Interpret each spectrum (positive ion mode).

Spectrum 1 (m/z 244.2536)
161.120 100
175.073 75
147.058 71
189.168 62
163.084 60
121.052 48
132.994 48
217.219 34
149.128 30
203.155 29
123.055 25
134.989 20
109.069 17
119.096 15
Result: No confident formula. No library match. Elutes at 21.4 min.

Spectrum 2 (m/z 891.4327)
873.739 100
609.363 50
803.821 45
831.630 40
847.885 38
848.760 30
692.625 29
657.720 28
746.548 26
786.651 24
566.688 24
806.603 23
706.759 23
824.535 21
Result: Tentative composition C44H68NaO17+. Some main peaks are unassigned, so the spectrum may be mixed. Elutes at 24.8 min.

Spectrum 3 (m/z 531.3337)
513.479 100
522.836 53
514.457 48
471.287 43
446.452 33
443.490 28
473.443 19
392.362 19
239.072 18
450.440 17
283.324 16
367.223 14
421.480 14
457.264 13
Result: No confident formula. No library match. Elutes at 28.9 min.

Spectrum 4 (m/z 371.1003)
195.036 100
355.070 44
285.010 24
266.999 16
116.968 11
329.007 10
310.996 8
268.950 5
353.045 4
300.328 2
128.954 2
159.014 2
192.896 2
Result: Reads as siloxane background ion. Elutes at 39.7 min.

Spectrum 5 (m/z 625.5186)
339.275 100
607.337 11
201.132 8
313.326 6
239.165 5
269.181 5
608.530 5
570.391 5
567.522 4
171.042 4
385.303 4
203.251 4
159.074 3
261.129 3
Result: Ion formula C41H69O4+; adduct and structure open. A better scan would help confirm this. Some main peaks are unassigned, so the spectrum may be mixed. Elutes at 42.6 min.

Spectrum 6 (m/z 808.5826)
184.023 100 C7H6NO5+
748.591 43
749.605 18
628.700 11
624.586 8
747.771 6
625.616 4
646.656 4
Result: A weak lead: PC 38:5, C46H82NO8P, [M+H]+. Elutes at 55.1 min.

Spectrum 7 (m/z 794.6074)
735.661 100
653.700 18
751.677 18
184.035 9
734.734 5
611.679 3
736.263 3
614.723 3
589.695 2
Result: Ion formula C46H85NO7P+; adduct and structure open. A better scan would help confirm this. Some main peaks are unassigned, so the spectrum may be mixed. Elutes at 59.2 min.

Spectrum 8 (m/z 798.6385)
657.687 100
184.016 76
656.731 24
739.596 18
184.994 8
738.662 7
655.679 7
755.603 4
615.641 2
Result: Tentative composition C46H89NO7P+. A better scan would help confirm this. Some main peaks are unassigned, so the spectrum may be mixed. Elutes at 59.6 min.

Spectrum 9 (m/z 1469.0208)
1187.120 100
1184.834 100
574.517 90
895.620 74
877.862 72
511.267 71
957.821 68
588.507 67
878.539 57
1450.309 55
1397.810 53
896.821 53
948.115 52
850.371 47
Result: Tentative composition C81H148NO17P2+. Elutes at 65.2 min.

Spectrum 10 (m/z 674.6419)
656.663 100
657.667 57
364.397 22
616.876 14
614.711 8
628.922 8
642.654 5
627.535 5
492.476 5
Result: Reads as inorganic or metal-containing ion. Elutes at 66.3 min.

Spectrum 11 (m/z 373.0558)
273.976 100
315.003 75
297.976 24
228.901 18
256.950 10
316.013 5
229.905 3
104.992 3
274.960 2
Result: Reads as inorganic or metal-containing ion. Elutes at 78.0 min.

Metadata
Organism or sample type: Homo sapiens
MS platform: LTQ Orbitrap Velos
Time: 12 hours
Method: lipidomics, positive mode
Treatment: MERS-CoV expressing RFP infection
Material: Calu-3 2B4 cells
Dataset: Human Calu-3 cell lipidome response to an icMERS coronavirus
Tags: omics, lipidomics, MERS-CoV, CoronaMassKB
